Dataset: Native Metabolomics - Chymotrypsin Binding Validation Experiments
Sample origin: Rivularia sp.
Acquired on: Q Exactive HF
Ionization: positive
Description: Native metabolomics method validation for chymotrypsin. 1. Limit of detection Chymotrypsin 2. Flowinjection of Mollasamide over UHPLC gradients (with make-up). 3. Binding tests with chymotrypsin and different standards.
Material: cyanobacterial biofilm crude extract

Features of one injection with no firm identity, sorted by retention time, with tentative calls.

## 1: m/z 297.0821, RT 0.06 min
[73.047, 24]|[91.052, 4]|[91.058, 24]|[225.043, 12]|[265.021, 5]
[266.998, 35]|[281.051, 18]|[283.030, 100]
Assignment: Probably not a sample metabolite as such: iron adduct ion, FeC10H25O4S+. Estimated probability 0.68.

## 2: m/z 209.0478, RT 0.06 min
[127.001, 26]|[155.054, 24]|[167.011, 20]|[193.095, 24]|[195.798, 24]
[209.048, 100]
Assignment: Reads as siloxane background ion. This scan alone may not settle the call. Estimated probability 0.93.

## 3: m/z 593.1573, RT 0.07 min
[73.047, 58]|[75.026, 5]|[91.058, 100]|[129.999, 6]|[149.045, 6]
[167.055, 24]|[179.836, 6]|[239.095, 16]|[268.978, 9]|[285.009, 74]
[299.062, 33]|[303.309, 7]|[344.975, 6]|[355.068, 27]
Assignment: Reads as siloxane background ion. Estimated probability 0.95.

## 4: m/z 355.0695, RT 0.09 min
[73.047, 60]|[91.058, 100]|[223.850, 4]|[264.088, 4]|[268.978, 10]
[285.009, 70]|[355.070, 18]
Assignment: Reads as siloxane background ion. Estimated probability 0.95.

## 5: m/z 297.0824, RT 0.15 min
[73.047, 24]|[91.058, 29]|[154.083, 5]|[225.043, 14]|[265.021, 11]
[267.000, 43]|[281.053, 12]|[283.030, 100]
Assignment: Probably not a sample metabolite as such: iron adduct ion, FeC10H25O4S+. Estimated probability 0.68.

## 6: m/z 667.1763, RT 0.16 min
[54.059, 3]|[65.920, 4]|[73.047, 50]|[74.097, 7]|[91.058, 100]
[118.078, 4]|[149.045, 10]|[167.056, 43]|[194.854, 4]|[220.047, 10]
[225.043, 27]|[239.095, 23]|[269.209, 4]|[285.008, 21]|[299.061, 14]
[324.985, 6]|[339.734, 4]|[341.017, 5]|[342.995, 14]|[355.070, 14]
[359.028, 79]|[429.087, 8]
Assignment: Reads as siloxane background ion. Estimated probability 0.95.

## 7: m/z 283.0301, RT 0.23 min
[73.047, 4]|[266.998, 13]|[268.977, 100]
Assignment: Reads as inorganic or metal-containing ion. Estimated probability 0.80.

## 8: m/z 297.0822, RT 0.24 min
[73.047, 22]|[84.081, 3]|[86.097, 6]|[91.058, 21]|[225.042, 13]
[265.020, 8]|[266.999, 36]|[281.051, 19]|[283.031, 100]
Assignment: Probably not a sample metabolite as such: iron adduct ion, FeC10H25O4S+. Estimated probability 0.68.

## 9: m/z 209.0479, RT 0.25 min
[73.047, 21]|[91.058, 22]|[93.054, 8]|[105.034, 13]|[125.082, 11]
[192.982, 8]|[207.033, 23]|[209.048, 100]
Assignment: Reads as siloxane background ion. Estimated probability 0.95.

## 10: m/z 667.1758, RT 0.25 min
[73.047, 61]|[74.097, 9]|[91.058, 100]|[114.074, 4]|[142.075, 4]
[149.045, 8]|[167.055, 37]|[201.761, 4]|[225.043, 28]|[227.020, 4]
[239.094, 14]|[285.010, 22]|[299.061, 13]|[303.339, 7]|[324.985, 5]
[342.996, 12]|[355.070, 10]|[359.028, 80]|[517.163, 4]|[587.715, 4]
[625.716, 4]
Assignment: Reads as siloxane background ion. Estimated probability 0.95.

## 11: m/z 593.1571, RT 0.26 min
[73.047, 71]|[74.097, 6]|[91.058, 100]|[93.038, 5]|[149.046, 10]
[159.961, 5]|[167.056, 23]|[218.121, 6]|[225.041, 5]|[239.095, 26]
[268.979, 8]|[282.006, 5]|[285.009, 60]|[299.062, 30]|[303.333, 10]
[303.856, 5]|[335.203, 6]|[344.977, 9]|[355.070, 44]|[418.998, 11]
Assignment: Reads as siloxane background ion. Estimated probability 0.95.

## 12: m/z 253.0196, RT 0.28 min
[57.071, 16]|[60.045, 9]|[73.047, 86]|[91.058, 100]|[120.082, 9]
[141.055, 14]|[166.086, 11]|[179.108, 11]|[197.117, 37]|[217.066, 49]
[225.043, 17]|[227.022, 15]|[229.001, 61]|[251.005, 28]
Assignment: Probably not a sample metabolite as such: iron adduct ion, FeC7H17O4S+. Estimated probability 0.92.

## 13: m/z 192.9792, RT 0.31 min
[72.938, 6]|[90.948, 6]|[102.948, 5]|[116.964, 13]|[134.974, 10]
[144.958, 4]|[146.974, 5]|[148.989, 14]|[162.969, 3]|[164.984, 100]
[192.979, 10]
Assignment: Reads as inorganic or metal-containing ion. Estimated probability 0.80.

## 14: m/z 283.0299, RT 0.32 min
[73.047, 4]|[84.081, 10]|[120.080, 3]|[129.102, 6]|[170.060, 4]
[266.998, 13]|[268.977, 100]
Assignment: Reads as inorganic or metal-containing ion. Estimated probability 0.80.

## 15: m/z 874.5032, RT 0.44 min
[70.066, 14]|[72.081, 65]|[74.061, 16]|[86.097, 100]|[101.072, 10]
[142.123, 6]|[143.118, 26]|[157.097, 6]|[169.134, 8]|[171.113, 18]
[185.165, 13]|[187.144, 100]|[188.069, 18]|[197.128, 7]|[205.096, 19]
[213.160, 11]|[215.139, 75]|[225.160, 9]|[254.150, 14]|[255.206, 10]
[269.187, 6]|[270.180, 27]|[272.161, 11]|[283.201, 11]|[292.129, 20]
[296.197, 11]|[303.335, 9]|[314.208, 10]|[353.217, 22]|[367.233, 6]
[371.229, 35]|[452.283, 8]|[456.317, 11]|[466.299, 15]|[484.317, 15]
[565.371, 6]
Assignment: Low-mass fragments fit 171.113 C8H15N2O2+, 169.134 C9H17N2O+, 157.097 C7H13N2O2+, 143.118 C7H15N2O+, 142.123 C8H16NO+, 101.072 C4H9N2O+, 86.097 C5H12N+, 74.061 C3H8NO+, 72.081 C4H10N+. Possible markers: 86.097 (leucine or isoleucine immonium). No confident formula. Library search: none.

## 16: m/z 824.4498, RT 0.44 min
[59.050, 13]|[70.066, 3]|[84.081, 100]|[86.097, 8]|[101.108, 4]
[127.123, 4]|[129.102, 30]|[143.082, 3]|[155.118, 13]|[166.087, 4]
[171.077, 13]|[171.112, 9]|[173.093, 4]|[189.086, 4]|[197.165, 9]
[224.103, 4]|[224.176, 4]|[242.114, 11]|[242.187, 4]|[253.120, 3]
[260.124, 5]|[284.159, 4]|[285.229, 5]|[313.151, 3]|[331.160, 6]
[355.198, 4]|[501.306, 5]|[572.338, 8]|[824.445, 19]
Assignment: Low-mass fragments fit 171.077 C7H11N2O3+, 129.102 C6H13N2O+, 86.097 C5H12N+, 84.081 C5H10N+, 59.050 C3H7O+. Possible markers: 84.081 (lysine or pipecolate immonium). No confident formula. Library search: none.
